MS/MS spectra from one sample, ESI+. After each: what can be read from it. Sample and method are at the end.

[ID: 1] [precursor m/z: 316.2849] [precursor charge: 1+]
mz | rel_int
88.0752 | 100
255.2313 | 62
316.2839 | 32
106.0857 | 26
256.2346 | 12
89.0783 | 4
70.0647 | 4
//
Likely N,N-bis(2-hydroxyethyl)tetradecanamide, CCCCCCCCCCCCCC(=O)N(CCO)CCO or a close isomer (C18H37NO3, [M+H]+). Class: Fatty Acyls. (p = 0.72). Retention 8.9 min.
Peaks: 70.0647 C4H8N+ | 88.0752 C4H10NO+ | 106.0857 C4H12NO2+ | 255.2313 C16H31O2+ loss of C2H7NO | 316.2839 C18H38NO3+ (precursor)
Chance of each structure for C18H37NO3 [M+H]+: N,N-bis(2-hydroxyethyl)tetradecanamide, CCCCCCCCCCCCCC(=O)N(CCO)CCO, p=0.72 | other, p=0.28

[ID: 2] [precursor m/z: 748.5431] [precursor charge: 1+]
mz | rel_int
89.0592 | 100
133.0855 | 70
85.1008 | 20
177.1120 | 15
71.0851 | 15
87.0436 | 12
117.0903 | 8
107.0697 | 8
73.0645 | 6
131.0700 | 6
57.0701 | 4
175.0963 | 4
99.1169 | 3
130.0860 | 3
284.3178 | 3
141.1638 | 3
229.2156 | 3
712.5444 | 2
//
[M+NH4]+ of C36H74O14; a weak lead is CCCCCCCCCCOCCOCCOCCOCCOCCOCCOCCOCCOCCOCCOCCOCCOCCO or something close to it. Class: Organooxygen compounds. (p = 0.60). Retention 9.4 min.
Peaks: 57.0701 C4H9+ | 71.0851 C5H11+ | 73.0645 C4H9O+ | 85.1008 C6H13+ | 87.0436 C4H7O2+ | 89.0592 C4H9O2+ | 107.0697 C4H11O3+ | 117.0903 C6H13O2+ | 131.0700 C6H11O3+ | 133.0855 C6H13O3+ | 177.1120 C8H17O4+
Chance of each structure for C36H74O14 [M+NH4]+: CCCCCCCCCCOCCOCCOCCOCCOCCOCCOCCOCCOCCOCCOCCOCCOCCO, p=0.60 | other, p=0.40

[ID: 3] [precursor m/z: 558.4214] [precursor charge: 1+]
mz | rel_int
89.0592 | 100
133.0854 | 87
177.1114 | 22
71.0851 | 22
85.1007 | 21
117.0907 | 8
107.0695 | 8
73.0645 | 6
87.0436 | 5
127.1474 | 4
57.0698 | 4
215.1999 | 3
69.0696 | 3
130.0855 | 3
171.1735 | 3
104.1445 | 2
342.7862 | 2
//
[M+NH4]+ of C27H56O10; best candidate, uncertain: CCCCCCCCCOCCOCCOCCOCCOCCOCCOCCOCCOCCO. (p = 0.54). Retention 9.1 min.
Peaks: 71.0851 C5H11+ | 73.0645 C4H9O+ | 85.1007 C6H13+ | 87.0436 C4H7O2+ | 89.0592 C4H9O2+ | 107.0695 C4H11O3+ | 117.0907 C6H13O2+ | 133.0854 C6H13O3+ | 177.1114 C8H17O4+
Chance of each structure for C27H56O10 [M+NH4]+: CCCCCCCCCOCCOCCOCCOCCOCCOCCOCCOCCOCCO, p=0.54 | other, p=0.46

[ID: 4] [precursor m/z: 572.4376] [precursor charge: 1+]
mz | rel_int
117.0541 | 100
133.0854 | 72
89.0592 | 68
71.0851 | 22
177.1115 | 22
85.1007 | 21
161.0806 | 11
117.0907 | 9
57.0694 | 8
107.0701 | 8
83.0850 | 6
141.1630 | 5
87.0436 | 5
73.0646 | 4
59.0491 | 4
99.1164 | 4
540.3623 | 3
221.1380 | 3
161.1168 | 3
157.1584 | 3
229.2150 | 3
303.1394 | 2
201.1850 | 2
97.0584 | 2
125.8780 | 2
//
[M+NH4]+ of C28H58O10; a weak lead is CCCCCCCCCCOCCOCCOCCOCCOCCOCCOCCOCCOCCO or something close to it. (p = 0.53). Retention 9.2 min.
Peaks: 57.0694 C4H9+ | 71.0851 C5H11+ | 83.0850 C6H11+ | 85.1007 C6H13+ | 87.0436 C4H7O2+ | 89.0592 C4H9O2+ | 107.0701 C4H11O3+ | 117.0541 C5H9O3+ | 117.0907 C6H13O2+ | 133.0854 C6H13O3+ | 141.1630 C10H21+ | 161.0806 C7H13O4+ | 177.1115 C8H17O4+
Chance of each structure for C28H58O10 [M+NH4]+: CCCCCCCCCCOCCOCCOCCOCCOCCOCCOCCOCCOCCO, p=0.53 | other, p=0.47

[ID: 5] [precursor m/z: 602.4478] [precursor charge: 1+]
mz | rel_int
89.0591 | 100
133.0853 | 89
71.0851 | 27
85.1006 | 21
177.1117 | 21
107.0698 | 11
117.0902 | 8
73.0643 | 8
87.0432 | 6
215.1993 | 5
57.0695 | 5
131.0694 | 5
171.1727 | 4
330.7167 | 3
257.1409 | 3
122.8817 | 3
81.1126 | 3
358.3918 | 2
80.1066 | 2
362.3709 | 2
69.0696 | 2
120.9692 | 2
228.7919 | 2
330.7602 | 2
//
[M+NH4]+ of C29H60O11; best candidate, uncertain: CCCCCCCCCOCCOCCOCCOCCOCCOCCOCCOCCOCCOCCO. Class: Organooxygen compounds. (p = 0.60). Retention 9.1 min.
Peaks: 57.0695 C4H9+ | 71.0851 C5H11+ | 73.0643 C4H9O+ | 85.1006 C6H13+ | 87.0432 C4H7O2+ | 89.0591 C4H9O2+ | 107.0698 C4H11O3+ | 117.0902 C6H13O2+ | 131.0694 C6H11O3+ | 133.0853 C6H13O3+ | 171.1727 C11H23O+ | 177.1117 C8H17O4+ | 215.1993 C13H27O2+
Chance of each structure for C29H60O11 [M+NH4]+: CCCCCCCCCOCCOCCOCCOCCOCCOCCOCCOCCOCCOCCO, p=0.60 | other, p=0.40

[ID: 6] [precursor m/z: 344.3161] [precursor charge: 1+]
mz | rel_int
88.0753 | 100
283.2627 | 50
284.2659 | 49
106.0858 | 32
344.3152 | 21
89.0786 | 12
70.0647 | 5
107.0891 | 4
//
[M+H]+ of C20H41NO3; a weak lead is N,N-bis(2-hydroxyethyl)hexadecanamide, CCCCCCCCCCCCCCCC(=O)N(CCO)CCO or something close to it. Class: Fatty Acyls. (p = 0.52). Retention 9.2 min.
Peaks: 70.0647 C4H8N+ | 88.0753 C4H10NO+ | 106.0858 C4H12NO2+ | 283.2627 C18H35O2+ loss of C2H7NO | 344.3152 C20H42NO3+ (precursor)
Chance of each structure for C20H41NO3 [M+H]+: N,N-bis(2-hydroxyethyl)hexadecanamide, CCCCCCCCCCCCCCCC(=O)N(CCO)CCO, p=0.50 | 2-(2-hydroxyethylamino)ethyl hexadecanoate, CCCCCCCCCCCCCCCC(=O)OCCNCCO (in silico), p=0.04 | other, p=0.46

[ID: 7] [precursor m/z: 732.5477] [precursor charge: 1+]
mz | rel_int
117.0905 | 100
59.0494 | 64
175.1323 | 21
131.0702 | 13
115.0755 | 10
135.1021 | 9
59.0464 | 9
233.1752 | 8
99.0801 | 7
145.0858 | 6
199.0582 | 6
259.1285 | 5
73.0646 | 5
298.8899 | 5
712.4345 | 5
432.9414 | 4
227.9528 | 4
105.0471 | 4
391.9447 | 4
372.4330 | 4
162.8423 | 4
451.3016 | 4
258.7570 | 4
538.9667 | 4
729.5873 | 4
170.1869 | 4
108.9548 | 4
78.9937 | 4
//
Likely PPG (12), CC(O)COC(C)COC(C)COC(C)COC(C)COC(C)COC(C)COC(C)COC(C)COC(C)COC(C)COC(C)CO (C36H74O13, [M+NH4]+). Class: Organooxygen compounds. (p = 0.85). Retention 9.0 min.
Peaks: 59.0494 C3H7O+ | 73.0646 C4H9O+ | 99.0801 C6H11O+ | 115.0755 C6H11O2+ | 117.0905 C6H13O2+ | 131.0702 C6H11O3+ | 145.0858 C7H13O3+ | 175.1323 C9H19O3+
Chance of each structure for C36H74O13 [M+NH4]+: PPG (12), CC(O)COC(C)COC(C)COC(C)COC(C)COC(C)COC(C)COC(C)COC(C)COC(C)COC(C)COC(C)CO, p=0.85 | other, p=0.15

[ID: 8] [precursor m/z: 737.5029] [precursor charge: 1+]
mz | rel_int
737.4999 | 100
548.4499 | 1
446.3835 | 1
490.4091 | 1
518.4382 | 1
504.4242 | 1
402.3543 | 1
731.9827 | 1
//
The ion is C36H74NaO13+. This ion alone may not settle the call. Retention 9.0 min.

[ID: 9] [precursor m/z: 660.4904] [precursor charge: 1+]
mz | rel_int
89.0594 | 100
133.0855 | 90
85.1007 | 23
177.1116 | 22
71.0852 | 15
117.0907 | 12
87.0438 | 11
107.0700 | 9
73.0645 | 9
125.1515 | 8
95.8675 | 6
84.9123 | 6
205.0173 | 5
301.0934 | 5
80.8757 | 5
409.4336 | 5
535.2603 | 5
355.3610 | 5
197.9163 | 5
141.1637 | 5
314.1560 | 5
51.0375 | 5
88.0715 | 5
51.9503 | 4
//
[M+NH4]+ of C32H66O12; a weak lead is CCCCCCCCCCOCCOCCOCCOCCOCCOCCOCCOCCOCCOCCOCCO or something close to it. (p = 0.58). Retention 9.4 min.
Peaks: 71.0852 C5H11+ | 73.0645 C4H9O+ | 85.1007 C6H13+ | 87.0438 C4H7O2+ | 89.0594 C4H9O2+ | 107.0700 C4H11O3+ | 117.0907 C6H13O2+ | 133.0855 C6H13O3+ | 141.1637 C10H21+ | 177.1116 C8H17O4+ | 205.0173 C3H9O10+
Chance of each structure for C32H66O12 [M+NH4]+: CCCCCCCCCCOCCOCCOCCOCCOCCOCCOCCOCCOCCOCCOCCO, p=0.58 | other, p=0.42

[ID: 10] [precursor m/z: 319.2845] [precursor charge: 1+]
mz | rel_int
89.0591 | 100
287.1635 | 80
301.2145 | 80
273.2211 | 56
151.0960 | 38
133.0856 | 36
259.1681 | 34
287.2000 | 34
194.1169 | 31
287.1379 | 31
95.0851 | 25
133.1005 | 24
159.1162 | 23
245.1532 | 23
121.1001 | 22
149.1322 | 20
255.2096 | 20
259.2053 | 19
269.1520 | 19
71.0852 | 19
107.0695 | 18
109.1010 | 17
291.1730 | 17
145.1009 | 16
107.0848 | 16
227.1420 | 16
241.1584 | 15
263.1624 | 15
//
Likely Triethylene Glycol Monododecyl Ether, CCCCCCCCCCCCOCCOCCOCCO or a close isomer (C18H38O4, [M+H]+). Retention 9.3 min.

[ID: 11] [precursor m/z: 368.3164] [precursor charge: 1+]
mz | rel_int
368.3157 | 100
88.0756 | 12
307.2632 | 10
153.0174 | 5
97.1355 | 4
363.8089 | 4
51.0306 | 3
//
Tentative composition C22H42NO3+. Retention 9.1 min.

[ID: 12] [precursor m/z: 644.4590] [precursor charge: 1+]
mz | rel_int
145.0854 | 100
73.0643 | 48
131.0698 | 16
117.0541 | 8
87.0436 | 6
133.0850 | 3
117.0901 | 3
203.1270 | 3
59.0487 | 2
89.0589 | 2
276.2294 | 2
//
Ion C31H66NO12+, likely [M+NH4]+ of C31H62O12; structure open. (p = 0.72). Retention 9.1 min.
Peaks: 73.0643 C4H9O+ | 87.0436 C4H7O2+ | 117.0541 C5H9O3+ | 131.0698 C6H11O3+ | 145.0854 C7H13O3+

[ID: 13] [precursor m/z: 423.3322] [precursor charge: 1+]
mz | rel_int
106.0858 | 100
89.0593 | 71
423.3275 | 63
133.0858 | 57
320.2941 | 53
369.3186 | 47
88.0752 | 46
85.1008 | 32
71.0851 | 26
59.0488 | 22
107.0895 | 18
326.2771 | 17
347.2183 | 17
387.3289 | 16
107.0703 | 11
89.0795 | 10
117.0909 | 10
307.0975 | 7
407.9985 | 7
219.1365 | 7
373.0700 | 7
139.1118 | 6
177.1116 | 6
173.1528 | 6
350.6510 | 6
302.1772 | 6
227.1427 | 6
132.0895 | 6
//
Low-mass fragments fit 173.1528 C10H21O2+, 139.1118 C9H15O+, 133.0858 C6H13O3+, 117.0909 C6H13O2+, 107.0703 C4H11O3+, 106.0858 C4H12NO2+, 89.0593 C4H9O2+, 88.0752 C4H10NO+, 85.1008 C6H13+, 71.0851 C5H11+, 59.0488 C3H7O+. Often a marker: 133.0858 (polyethylene glycol unit), 89.0593 (polyethylene glycol unit); isomers are possible. No confident formula. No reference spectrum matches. Retention 9.2 min.

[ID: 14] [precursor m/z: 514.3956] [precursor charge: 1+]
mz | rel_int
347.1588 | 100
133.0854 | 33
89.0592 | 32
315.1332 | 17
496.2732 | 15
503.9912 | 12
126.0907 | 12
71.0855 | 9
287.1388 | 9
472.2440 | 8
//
The ion is C25H56NO9+. A better scan would help confirm this. Retention 9.1 min.

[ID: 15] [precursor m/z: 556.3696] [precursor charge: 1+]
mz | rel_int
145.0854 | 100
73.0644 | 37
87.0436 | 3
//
Ion C26H54NO11+, likely [M+NH4]+ of C26H50O11; structure open. (p = 0.74). Retention 9.1 min.
Peaks: 73.0644 C4H9O+ | 145.0854 C7H13O3+

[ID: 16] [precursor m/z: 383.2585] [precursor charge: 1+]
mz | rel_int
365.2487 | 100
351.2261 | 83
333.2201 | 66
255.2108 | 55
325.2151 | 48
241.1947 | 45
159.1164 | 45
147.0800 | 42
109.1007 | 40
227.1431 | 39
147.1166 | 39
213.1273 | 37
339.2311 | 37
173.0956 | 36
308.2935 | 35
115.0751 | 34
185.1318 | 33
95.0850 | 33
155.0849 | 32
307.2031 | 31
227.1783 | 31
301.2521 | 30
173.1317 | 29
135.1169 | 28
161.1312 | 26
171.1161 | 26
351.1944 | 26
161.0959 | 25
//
Tentative composition C25H35O3+. (p = 0.87). Retention 9.1 min.
Peaks: 95.0850 C7H11+ | 109.1007 C8H13+ | 115.0751 C6H11O2+ | 135.1169 C10H15+ | 147.0800 C10H11O+ | 147.1166 C11H15+ | 155.0849 C12H11+ | 159.1164 C12H15+ | 161.0959 C11H13O+ | 161.1312 C12H17+ | 171.1161 C13H15+ | 173.0956 C12H13O+ | 173.1317 C13H17+ | 185.1318 C14H17+ loss of C11H18O3 | 213.1273 C15H17O+ loss of C10H18O2 | 227.1431 C16H19O+ loss of C9H16O2 | 227.1783 C17H23+ loss of C8H12O3 | 241.1947 C18H25+ loss of C7H10O3 | 255.2108 C19H27+ loss of C6H8O3 | 301.2521 C21H33O+ loss of C4H2O2 | 325.2151 C22H29O2+ loss of C3H6O | 333.2201 C24H29O+ loss of CH6O2 | 339.2311 C23H31O2+ loss of C2H4O
Chance of each structure: CC(=C1C=CC(=O)O1)C1CCC2C3CC=C4CC(O)CCC4(C)C3CCC12C as [M+H]+, p=0.12 | Ophiobolin A, CC(C)=CC1CC(C)C2(CCC3(C)CC4C(C(=O)CC4(C)O)C(C=O)=CCC32)O1 as [M+H-H2O]+, p=0.10 | Ophiobolin P, CC(C)=CC=CC(C)C1CCC2(C)CC3C4C(=CCC12)C(=O)OC4(O)CC3(C)O as [M+H-H2O]+, p=0.04 | other, p=0.74

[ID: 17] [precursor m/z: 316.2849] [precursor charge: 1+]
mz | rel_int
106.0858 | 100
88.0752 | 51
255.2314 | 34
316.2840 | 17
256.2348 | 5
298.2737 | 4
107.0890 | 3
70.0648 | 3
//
Likely N,N-bis(2-hydroxyethyl)tetradecanamide, CCCCCCCCCCCCCC(=O)N(CCO)CCO or a close isomer (C18H37NO3, [M+H]+). Class: Fatty Acyls. (p = 0.73). Retention 9.4 min.
Peaks: 88.0752 C4H10NO+ | 106.0858 C4H12NO2+ | 255.2314 C16H31O2+ loss of C2H7NO | 298.2737 C18H36NO2+ loss of H2O | 316.2840 C18H38NO3+ (precursor)
Chance of each structure for C18H37NO3 [M+H]+: N,N-bis(2-hydroxyethyl)tetradecanamide, CCCCCCCCCCCCCC(=O)N(CCO)CCO, p=0.73 | other, p=0.27

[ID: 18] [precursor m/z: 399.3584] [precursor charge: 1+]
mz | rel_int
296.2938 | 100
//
Ion C23H47N2O3+, likely [M+H]+ of C23H46N2O3; structure open. A better scan would help confirm this. (p = 0.83). Retention 9.2 min.
Peaks: 296.2938 C19H38NO+ loss of C4H9NO2
Chance of each structure for C23H46N2O3 [M+H]+: pendecamaine, CCCCCCCCCCCCCCCC(=O)NCCC[N+](C)(C)CC(=O)[O-], p=0.32 | other, p=0.68

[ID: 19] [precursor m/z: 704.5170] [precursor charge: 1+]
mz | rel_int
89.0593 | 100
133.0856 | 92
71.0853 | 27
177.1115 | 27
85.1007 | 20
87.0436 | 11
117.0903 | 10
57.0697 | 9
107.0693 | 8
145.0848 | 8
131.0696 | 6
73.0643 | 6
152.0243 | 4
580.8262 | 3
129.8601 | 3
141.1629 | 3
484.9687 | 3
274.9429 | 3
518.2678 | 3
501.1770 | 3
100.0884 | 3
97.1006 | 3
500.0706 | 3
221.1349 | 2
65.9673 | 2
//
[M+NH4]+ of C34H70O13; a weak lead is CCCCCCCCCCOCCOCCOCCOCCOCCOCCOCCOCCOCCOCCOCCOCCO or something close to it. (p = 0.57). Retention 9.4 min.
Peaks: 57.0697 C4H9+ | 71.0853 C5H11+ | 73.0643 C4H9O+ | 85.1007 C6H13+ | 87.0436 C4H7O2+ | 89.0593 C4H9O2+ | 107.0693 C4H11O3+ | 117.0903 C6H13O2+ | 131.0696 C6H11O3+ | 133.0856 C6H13O3+ | 145.0848 C7H13O3+ | 177.1115 C8H17O4+
Chance of each structure for C34H70O13 [M+NH4]+: CCCCCCCCCCOCCOCCOCCOCCOCCOCCOCCOCCOCCOCCOCCOCCO, p=0.57 | other, p=0.43

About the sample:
Source given for the study: environmental samples
Mass spectrometer: LTQ Orbitrap Elite
Study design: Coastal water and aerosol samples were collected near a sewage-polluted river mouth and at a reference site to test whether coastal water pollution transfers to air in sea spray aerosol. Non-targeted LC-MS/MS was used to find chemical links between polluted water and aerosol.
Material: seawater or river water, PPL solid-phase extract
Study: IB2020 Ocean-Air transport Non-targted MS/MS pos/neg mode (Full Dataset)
